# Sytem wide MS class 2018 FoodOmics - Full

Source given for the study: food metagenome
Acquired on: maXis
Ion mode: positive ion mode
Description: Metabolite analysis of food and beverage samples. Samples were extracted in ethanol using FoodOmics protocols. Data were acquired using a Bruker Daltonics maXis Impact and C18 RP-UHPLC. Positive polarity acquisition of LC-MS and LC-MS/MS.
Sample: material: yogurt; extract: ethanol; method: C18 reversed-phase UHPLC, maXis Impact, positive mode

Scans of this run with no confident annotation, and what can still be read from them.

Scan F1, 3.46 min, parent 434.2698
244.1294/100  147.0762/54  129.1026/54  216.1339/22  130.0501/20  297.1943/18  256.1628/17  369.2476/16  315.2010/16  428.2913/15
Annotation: Small ions: 147.0762 C5H11N2O3+, 130.0501 C5H8NO3+. No confident formula. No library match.

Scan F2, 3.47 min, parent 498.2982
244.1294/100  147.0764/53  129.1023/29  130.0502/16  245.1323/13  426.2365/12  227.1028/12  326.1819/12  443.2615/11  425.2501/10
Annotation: Small ions: 147.0764 C5H11N2O3+, 130.0502 C5H8NO3+. No confident formula. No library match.

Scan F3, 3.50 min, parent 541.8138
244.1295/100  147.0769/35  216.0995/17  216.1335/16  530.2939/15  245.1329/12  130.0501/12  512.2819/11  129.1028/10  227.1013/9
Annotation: Small ions: 147.0769 C5H11N2O3+, 130.0501 C5H8NO3+. No confident formula. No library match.

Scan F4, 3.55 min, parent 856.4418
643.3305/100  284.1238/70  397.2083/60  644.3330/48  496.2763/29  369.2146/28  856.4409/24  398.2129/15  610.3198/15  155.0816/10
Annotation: Ion C37H62N9O14+, likely [M+H]+ of C37H61N9O14; structure open.
Possible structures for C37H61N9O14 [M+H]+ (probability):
CCC(C)C(NC(=O)C(CCC(=O)O)NC(=O)CNC(=O)C1CCCN1C(=O)C(NC(=O)C(N)CC(N)=O)C(C)C)C(=O)NC(C(=O)NC(CCC(=O)O)C(=O)O)C(C)C (in silico) 7%
CC(C)CC(NC(=O)C(CCC(=O)O)NC(=O)CNC(=O)C1CCCN1C(=O)C(NC(=O)C(N)CC(N)=O)C(C)C)C(=O)NC(C(=O)NC(CCC(=O)O)C(=O)O)C(C)C (in silico) 4%
something else 89%
Assigned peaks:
m/z 155.0816 C7H11N2O2+
m/z 856.4409 precursor

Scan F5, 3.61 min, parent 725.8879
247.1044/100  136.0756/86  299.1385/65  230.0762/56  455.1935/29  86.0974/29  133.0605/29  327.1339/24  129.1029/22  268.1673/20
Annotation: Small ions: 129.1029 C6H13N2O+, 86.0974 C5H12N+. No confident formula. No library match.

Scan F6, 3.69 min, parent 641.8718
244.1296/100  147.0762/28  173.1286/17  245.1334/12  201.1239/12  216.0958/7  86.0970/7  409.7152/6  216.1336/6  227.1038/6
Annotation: Small ions: 147.0762 C5H11N2O3+, 86.0970 C5H12N+. No confident formula. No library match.

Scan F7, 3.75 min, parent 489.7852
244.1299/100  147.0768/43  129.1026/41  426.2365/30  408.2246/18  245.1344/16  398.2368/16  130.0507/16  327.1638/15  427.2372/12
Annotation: Small ions: 147.0768 C5H11N2O3+, 130.0507 C5H8NO3+. No confident formula. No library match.

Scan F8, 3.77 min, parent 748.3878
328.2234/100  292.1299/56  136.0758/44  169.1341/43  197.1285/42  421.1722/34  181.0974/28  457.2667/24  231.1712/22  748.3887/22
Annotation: [M+H]+ of C35H53N7O11; a weak lead is CC(C)CC(NC(=O)C(NC(=O)C1CCCN1C(=O)C(CCC(=O)O)NC(=O)C(CCC(N)=O)NC(=O)C(N)Cc1ccc(O)cc1)C(C)C)C(=O)O or something close to it.
Possible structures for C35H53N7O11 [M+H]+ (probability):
CC(C)CC(NC(=O)C(NC(=O)C1CCCN1C(=O)C(CCC(=O)O)NC(=O)C(CCC(N)=O)NC(=O)C(N)Cc1ccc(O)cc1)C(C)C)C(=O)O 52%
something else 48%
Assigned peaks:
m/z 136.0758 C8H10NO+
m/z 169.1341 C9H17N2O+
m/z 181.0974 C9H13N2O2+
m/z 197.1285 C10H17N2O2+
m/z 231.1712 C11H23N2O3+
m/z 748.3887 precursor

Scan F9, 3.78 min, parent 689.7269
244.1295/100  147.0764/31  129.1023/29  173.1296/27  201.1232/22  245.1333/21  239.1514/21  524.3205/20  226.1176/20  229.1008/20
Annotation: Small ions: 147.0764 C5H11N2O3+. No confident formula. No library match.

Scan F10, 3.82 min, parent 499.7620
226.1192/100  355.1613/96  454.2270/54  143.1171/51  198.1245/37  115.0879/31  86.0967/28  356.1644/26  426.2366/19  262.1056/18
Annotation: Small ions: 115.0879 C5H11N2O+, 86.0967 C5H12N+. No confident formula. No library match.

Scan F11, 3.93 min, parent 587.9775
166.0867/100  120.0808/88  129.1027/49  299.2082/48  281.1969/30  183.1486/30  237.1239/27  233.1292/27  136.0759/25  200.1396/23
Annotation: Small ions: 120.0808 C8H10N+. No confident formula. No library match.

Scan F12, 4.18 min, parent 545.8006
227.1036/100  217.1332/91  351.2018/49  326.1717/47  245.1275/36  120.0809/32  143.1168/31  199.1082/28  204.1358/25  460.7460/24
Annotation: Small ions: 120.0809 C8H10N+. No confident formula. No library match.

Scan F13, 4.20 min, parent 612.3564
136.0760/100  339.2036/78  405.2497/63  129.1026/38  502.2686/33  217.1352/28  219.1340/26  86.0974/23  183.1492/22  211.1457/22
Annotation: Small ions: 86.0974 C5H12N+. No confident formula. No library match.

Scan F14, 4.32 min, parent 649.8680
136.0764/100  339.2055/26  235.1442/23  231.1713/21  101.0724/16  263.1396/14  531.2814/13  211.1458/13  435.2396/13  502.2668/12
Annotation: Small ions: 136.0764 C8H10NO+. No confident formula. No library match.

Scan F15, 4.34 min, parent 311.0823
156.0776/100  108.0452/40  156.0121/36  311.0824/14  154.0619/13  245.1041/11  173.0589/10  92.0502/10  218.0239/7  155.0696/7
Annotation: Likely Sulfadimethoxine, COc1cc(NS(=O)(=O)c2ccc(N)cc2)nc(OC)n1 (C12H14N4O4S, [M+H]+). Class: Benzene and substituted derivatives.
Possible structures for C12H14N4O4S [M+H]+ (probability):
Sulfadimethoxine, COc1cc(NS(=O)(=O)c2ccc(N)cc2)nc(OC)n1 79%
sulphamoprine, COc1cc(OC)nc(NS(=O)(=O)c2ccc(N)cc2)n1 9%
Sulfadoxine, COc1ncnc(NS(=O)(=O)c2ccc(N)cc2)c1OC 5%
something else 7%
Assigned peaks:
m/z 92.0502 C6H6N+
m/z 108.0452 C6H6NO+
m/z 154.0619 C6H8N3O2+
m/z 156.0121 C6H6NO2S+
m/z 156.0776 C6H10N3O2+
m/z 173.0589 C9H7N3O+•
m/z 218.0239 C6H8N3O4S+
m/z 245.1041 C12H13N4O2+
m/z 311.0824 precursor

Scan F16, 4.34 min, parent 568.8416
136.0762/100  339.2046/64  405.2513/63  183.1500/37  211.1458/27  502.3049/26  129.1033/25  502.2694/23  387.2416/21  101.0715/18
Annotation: Small ions: 129.1033 C6H13N2O+, 101.0715 C4H9N2O+. No confident formula. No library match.

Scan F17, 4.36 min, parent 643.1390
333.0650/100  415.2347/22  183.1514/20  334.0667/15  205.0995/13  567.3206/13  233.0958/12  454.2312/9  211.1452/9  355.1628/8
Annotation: Ion formula probably C24H28N8NaO8S2+. A better scan would help confirm this.

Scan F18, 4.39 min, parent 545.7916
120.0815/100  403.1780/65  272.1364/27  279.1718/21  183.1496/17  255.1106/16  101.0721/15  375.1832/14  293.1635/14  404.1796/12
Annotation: Small ions: 120.0815 C8H10N+, 101.0721 C4H9N2O+. No confident formula. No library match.

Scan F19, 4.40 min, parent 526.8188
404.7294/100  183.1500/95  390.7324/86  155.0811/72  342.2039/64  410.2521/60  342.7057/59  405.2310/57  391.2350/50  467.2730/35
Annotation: No confident formula. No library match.

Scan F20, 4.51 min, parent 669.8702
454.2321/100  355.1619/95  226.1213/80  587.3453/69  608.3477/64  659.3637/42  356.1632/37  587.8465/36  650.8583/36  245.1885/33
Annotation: No confident formula. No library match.

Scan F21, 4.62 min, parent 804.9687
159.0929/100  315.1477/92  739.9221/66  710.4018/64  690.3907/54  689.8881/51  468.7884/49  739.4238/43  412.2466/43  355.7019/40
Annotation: No confident formula. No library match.

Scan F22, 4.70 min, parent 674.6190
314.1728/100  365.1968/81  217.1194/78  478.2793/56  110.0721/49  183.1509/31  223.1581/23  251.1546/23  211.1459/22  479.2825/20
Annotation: No confident formula. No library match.

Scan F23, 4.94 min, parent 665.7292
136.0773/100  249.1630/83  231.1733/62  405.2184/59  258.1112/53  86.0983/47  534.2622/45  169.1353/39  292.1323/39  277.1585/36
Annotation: No confident formula. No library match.

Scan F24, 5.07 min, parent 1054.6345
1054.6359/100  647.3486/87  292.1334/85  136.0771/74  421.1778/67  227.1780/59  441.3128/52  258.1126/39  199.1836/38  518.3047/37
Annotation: Small ions: 136.0771 C8H10NO+. No confident formula. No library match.

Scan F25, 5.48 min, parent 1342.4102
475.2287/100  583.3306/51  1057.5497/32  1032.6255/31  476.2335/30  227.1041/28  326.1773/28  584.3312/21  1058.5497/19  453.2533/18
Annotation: No confident formula. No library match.

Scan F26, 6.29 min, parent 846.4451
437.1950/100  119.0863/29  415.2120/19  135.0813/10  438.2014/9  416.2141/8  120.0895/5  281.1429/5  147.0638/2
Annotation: Small ions: 135.0813 C9H11O+, 119.0863 C9H11+. No confident formula. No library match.

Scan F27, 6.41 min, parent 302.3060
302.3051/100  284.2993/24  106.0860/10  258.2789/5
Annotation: Ion formula C18H40NO2+; adduct and structure open.

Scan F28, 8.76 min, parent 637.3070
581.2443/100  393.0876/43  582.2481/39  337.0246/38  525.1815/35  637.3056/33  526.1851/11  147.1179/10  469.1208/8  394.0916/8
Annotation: Ion formula probably C33H51O8P2+.
Possible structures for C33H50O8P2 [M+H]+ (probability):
CC(C)(C)c1ccc(OP2(=O)OCC3(CO2)COP(=O)(Oc2ccc(C(C)(C)C)cc2C(C)(C)C)OC3)c(C(C)(C)C)c1 47%
something else 53%
Assigned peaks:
m/z 147.1179 C11H15+
m/z 337.0246 C11H15O8P2+
m/z 393.0876 C15H23O8P2+
m/z 469.1208 C21H27O8P2+
m/z 525.1815 C25H35O8P2+
m/z 581.2443 C29H43O8P2+
m/z 637.3056 precursor

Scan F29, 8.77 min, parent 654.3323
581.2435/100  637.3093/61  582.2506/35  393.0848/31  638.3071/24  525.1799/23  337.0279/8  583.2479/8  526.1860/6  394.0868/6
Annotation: Ion formula probably C33H54NO8P2+. The call may need more than this one scan.
Possible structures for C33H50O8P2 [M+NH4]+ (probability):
CC(C)(C)c1ccc(OP2(=O)OCC3(CO2)COP(=O)(Oc2ccc(C(C)(C)C)cc2C(C)(C)C)OC3)c(C(C)(C)C)c1 34%
something else 66%
Assigned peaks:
m/z 525.1799 C25H35O8P2+
m/z 581.2435 C29H43O8P2+
m/z 582.2506 C29H44O8P2+•
m/z 637.3093 C33H51O8P2+

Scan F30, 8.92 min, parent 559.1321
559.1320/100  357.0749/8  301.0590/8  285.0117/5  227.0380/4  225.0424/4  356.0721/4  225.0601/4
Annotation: Likely siloxane background ion. A better scan would help confirm this.

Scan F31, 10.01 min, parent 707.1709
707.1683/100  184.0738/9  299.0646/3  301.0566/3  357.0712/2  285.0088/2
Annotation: Likely siloxane background ion. A better scan would help confirm this.

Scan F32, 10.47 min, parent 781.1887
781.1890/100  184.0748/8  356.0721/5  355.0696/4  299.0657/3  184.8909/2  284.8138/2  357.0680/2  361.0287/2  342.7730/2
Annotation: Likely siloxane background ion.

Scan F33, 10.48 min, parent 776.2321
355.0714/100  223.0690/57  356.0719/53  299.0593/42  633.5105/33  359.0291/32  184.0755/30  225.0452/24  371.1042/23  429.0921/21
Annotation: Likely siloxane background ion.

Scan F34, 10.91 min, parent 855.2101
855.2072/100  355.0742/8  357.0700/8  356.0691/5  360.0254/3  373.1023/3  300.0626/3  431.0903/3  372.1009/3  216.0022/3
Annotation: Likely siloxane background ion.
